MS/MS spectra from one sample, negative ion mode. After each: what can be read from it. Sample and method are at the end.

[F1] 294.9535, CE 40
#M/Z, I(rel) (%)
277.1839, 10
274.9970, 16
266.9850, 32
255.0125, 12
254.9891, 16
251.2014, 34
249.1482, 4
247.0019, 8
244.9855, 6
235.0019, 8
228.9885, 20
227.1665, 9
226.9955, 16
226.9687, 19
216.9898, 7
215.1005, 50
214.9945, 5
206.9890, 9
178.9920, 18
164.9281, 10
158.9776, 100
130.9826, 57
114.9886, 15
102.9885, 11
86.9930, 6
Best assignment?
Likely inorganic or metal-containing ion. This scan alone may not settle the call. The spectrum may be mixed. tR 6.9 min.

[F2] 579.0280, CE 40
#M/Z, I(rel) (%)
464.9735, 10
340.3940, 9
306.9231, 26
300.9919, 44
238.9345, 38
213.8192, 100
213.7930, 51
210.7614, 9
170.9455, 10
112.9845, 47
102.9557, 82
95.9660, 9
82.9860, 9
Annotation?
Likely inorganic or metal-containing ion. The spectrum may be mixed. tR 6.8 min.

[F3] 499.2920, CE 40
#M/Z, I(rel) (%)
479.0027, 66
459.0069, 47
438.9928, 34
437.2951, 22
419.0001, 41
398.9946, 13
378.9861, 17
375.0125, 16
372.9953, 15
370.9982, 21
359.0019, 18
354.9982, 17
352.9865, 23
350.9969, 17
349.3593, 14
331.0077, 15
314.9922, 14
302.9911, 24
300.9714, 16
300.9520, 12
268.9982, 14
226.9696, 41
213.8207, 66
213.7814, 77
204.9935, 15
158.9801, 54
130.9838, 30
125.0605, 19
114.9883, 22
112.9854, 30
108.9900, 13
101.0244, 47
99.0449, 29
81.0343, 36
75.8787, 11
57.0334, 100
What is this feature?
Best ion formula, uncertain: C26H43O9-. Much of the strong signal is not assigned to this ion. The spectrum may be mixed. tR 6.8 min.

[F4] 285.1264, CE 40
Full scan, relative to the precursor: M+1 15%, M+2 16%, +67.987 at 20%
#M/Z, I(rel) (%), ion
285.1260, 30, C14H22O4P- precursor
78.9578, 100, O3P-
Best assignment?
Ion C14H22O4P-, likely [M-H]- of C14H23O4P; structure open. Class: Organic phosphoric acids and derivatives. tR 6.8 min.
Ranked candidates for C14H23O4P [M-H]-: (4-octylphenyl) dihydrogen phosphate, CCCCCCCCc1ccc(OP(=O)(O)O)cc1: 0.09 | (2,4-ditert-butylphenyl) dihydrogen phosphate, CC(C)(C)c1ccc(OP(=O)(O)O)c(C(C)(C)C)c1: 0.07 | not listed: 0.84

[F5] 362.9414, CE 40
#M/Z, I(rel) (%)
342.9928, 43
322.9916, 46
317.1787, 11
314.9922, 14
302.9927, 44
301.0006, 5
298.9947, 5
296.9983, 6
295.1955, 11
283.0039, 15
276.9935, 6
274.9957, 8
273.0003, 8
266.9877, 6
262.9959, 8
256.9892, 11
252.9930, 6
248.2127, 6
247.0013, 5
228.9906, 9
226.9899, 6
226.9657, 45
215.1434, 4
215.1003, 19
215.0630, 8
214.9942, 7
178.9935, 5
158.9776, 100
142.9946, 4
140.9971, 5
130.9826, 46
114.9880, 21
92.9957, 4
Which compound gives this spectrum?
Likely inorganic or metal-containing ion. This scan alone may not settle the call. The spectrum may be mixed. tR 6.9 min.

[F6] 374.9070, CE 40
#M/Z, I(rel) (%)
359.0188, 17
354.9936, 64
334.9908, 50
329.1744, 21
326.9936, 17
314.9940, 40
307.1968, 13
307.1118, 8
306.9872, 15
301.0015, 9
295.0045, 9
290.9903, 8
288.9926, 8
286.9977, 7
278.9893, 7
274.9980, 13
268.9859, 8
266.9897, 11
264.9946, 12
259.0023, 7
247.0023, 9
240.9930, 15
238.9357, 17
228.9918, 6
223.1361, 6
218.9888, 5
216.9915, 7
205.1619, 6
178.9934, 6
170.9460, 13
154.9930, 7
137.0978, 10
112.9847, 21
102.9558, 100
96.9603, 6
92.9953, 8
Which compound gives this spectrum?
Probably not a sample metabolite as such: salt cluster ion, C5H5O10ClNa5-. The spectrum may be mixed. tR 6.8 min.

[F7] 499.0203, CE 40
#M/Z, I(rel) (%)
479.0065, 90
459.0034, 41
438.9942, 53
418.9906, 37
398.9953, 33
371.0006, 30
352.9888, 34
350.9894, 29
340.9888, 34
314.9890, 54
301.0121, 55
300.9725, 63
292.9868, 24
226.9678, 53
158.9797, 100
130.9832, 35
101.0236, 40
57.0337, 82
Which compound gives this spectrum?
Mass differences fit C2H4O2 to 438.9942. No confident formula. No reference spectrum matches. The spectrum may be mixed. tR 6.8 min.

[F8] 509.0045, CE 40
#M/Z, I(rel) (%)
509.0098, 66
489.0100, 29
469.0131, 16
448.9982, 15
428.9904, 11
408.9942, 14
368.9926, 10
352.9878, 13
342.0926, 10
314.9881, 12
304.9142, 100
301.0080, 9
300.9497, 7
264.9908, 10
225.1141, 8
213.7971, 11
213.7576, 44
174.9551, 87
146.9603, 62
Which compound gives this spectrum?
Likely inorganic or metal-containing ion. The spectrum may be mixed. tR 6.8 min.

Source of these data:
Organism: Triticum aestivum
MS platform: Thermo Q Exactive HF-X Orbitrap
Sample metadata: method: negative polarity, C18; strain: Zhengmai 7698; extract: 80% methanol; material: grain; sample source: wheat grains; cultivar: ZM7698
Title: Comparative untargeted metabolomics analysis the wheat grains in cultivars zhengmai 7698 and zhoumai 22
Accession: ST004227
